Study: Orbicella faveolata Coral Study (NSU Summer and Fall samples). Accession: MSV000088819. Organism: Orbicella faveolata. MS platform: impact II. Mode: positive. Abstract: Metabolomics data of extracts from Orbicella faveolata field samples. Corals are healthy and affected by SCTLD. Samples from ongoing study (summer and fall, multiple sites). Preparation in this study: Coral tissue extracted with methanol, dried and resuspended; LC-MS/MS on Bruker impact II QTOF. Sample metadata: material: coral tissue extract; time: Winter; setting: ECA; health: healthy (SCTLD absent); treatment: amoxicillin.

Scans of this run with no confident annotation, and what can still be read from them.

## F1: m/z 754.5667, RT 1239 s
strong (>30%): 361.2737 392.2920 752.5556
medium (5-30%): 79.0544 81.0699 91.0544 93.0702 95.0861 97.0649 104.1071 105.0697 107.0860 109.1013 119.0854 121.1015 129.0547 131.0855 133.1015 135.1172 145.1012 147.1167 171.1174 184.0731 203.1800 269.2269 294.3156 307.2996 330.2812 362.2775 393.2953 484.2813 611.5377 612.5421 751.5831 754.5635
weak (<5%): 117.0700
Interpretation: Tentative composition C43H79NO7P+. The selected precursor is its M+2 isotope peak. Confidence 0.78.

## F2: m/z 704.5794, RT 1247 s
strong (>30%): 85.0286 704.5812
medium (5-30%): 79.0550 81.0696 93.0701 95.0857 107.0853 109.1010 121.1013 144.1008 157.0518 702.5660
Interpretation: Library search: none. No formula scored well. Small ions: 121.1013 C9H13+, 109.1010 C8H13+, 107.0853 C8H11+, 95.0857 C7H11+, 93.0701 C7H9+, 85.0286 C4H5O2+, 81.0696 C6H9+.

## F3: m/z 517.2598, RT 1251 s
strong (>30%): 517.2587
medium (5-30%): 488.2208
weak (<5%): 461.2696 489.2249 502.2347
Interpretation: Tentative composition C33H33N4O2+. This scan alone may not settle the call. Confidence 0.71.
Annotated peaks: 461.2696 = C31H33N4+ | 488.2208 = C31H28N4O2+• | 502.2347 = C32H30N4O2+• | 517.2587 = precursor

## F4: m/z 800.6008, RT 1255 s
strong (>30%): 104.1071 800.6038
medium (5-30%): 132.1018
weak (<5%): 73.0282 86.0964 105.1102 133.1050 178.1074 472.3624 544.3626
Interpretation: Tentative composition C48H82NO8+.
Annotated peaks: 86.0964 = C5H12N+ | 104.1071 = C5H14NO+ | 132.1018 = C6H14NO2+ | 178.1074 = C7H16NO4+ | 472.3624 = C26H50NO6+ | 544.3626 = C32H50NO6+ | 800.6038 = precursor

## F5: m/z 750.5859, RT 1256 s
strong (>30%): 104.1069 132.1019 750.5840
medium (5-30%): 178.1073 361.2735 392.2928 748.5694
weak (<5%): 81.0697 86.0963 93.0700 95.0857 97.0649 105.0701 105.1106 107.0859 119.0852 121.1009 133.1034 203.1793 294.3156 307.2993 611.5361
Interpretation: Likely formula C44H79NO8 ([M+H]+, ion C44H80NO8+). Class: Glycerolipids. Confidence 0.83.
Annotated peaks: 104.1069 = C5H14NO+ | 132.1019 = C6H14NO2+ | 178.1073 = C7H16NO4+ | 361.2735 = C23H37O3+ | 750.5840 = precursor

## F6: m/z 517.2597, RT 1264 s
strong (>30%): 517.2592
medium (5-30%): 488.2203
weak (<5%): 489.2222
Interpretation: Likely formula C33H32N4O2 ([M+H]+, ion C33H33N4O2+). Class: Tetrapyrroles and derivatives. This scan alone may not settle the call. Confidence 0.73.
Possible structures for C33H32N4O2 [M+H]+ (probability): C=CC1=C(C)c2cc3[nH]c4c5c6[nH]c(cc7nc(cc1n2)C(C)=C7CC)c(C)c6C(=O)C5=C(O)CCC4C3C: 0.28 | none of these: 0.72
Annotated peaks: 488.2203 = C31H28N4O2+• | 517.2592 = precursor

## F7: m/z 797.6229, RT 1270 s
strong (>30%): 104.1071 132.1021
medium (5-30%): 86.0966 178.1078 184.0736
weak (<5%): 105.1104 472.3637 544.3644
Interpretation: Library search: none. No formula scored well. Small ions: 132.1021 C6H14NO2+, 104.1071 C5H14NO+, 86.0966 C5H12N+. Often a marker: 104.1071 (choline); isomers are possible.

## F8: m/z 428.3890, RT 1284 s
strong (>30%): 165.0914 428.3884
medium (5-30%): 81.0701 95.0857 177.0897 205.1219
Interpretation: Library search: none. No formula scored well. Small ions: 165.0914 C10H13O2+, 95.0857 C7H11+, 81.0701 C6H9+.

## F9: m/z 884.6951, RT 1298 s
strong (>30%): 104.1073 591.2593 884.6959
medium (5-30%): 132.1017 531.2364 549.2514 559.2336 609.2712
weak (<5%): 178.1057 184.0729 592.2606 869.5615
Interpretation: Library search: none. No formula scored well. Small ions: 132.1017 C6H14NO2+, 104.1073 C5H14NO+. Often a marker: 104.1073 (choline); isomers are possible.

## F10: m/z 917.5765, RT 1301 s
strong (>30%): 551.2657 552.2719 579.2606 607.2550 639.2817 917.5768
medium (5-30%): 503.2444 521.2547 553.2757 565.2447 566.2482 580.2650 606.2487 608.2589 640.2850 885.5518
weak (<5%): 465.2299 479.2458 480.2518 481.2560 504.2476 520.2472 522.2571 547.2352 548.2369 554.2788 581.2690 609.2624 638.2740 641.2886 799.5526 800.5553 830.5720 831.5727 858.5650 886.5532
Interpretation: Tentative composition C56H77N4O7+. This scan alone may not settle the call. Confidence 0.71.
Possible structures for C56H76N4O7 [M+H]+ (probability): C=Cc1c(C)c2cc3nc(c4c5nc(cc6[nH]c(cc1[nH]2)c(C)c6CC)C(C)=C5C(=O)OC4(OC)C(=O)OC)C(CCC(=O)OCC=C(C)CCCC(C)CCCC(C)CCCC(C)C)C3C: 0.26 | C=Cc1c2[nH]c(c1C)C=C1N=C(C(=C(O)C(=O)OC)C3=NC(=CC4=NC(=C2)C(C)=C4CC)C(C)=C3C(=O)OC)C(CCC(=O)OCC=C(C)CCCC(C)CCCC(C)CCCC(C)C)C1C: 0.17 | none of these: 0.57
Annotated peaks: 520.2472 = C34H34NO4+ | 551.2657 = C33H35N4O4+ | 552.2719 = C30H38N3O7+ | 565.2447 = C33H33N4O5+ | 579.2606 = C34H35N4O5+ | 606.2487 = C37H36NO7+ | 607.2550 = C35H35N4O6+ | 639.2817 = C36H39N4O7+ | 830.5720 = C55H76NO5+ | 885.5518 = C55H73N4O6+ | 917.5768 = precursor

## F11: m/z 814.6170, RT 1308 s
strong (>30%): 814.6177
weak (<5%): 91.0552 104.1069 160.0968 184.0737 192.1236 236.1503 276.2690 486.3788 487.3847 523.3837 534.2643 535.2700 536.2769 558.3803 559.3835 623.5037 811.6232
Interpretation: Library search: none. No formula scored well. Small ions: 160.0968 C7H14NO3+, 104.1069 C5H14NO+. Often a marker: 104.1069 (choline); isomers are possible.

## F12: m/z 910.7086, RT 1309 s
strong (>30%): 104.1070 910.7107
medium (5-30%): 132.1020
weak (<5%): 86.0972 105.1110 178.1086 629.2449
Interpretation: Tentative composition C56H96NO8+.
Annotated peaks: 86.0972 = C5H12N+ | 104.1070 = C5H14NO+ | 132.1020 = C6H14NO2+ | 910.7107 = precursor

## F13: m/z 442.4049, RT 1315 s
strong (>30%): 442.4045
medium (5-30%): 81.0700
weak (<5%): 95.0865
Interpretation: Composition C30H52NO+; not identified further. This scan alone may not settle the call. Confidence 0.97.
Annotated peaks: 81.0700 = C6H9+ | 95.0865 = C7H11+ | 442.4045 = precursor

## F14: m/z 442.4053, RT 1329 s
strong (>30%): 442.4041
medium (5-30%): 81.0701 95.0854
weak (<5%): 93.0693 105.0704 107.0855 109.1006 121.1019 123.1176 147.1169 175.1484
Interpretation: Tentative composition C30H52NO+. Confidence 0.88.
Annotated peaks: 81.0701 = C6H9+ | 93.0693 = C7H9+ | 95.0854 = C7H11+ | 105.0704 = C8H9+ | 107.0855 = C8H11+ | 109.1006 = C8H13+ | 121.1019 = C9H13+ | 123.1176 = C9H15+ | 147.1169 = C11H15+ | 175.1484 = C13H19+ | 442.4041 = precursor

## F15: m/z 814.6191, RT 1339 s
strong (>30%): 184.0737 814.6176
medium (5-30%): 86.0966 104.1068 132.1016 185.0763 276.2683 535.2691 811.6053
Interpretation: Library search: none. No formula scored well. Small ions: 132.1016 C6H14NO2+, 104.1068 C5H14NO+, 86.0966 C5H12N+. Often a marker: 104.1068 (choline); isomers are possible.

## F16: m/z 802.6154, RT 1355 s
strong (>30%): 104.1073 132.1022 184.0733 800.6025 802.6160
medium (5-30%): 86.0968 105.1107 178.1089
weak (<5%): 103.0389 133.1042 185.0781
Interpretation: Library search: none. No formula scored well. Small ions: 132.1022 C6H14NO2+, 104.1073 C5H14NO+, 86.0968 C5H12N+. Often a marker: 104.1073 (choline); isomers are possible.
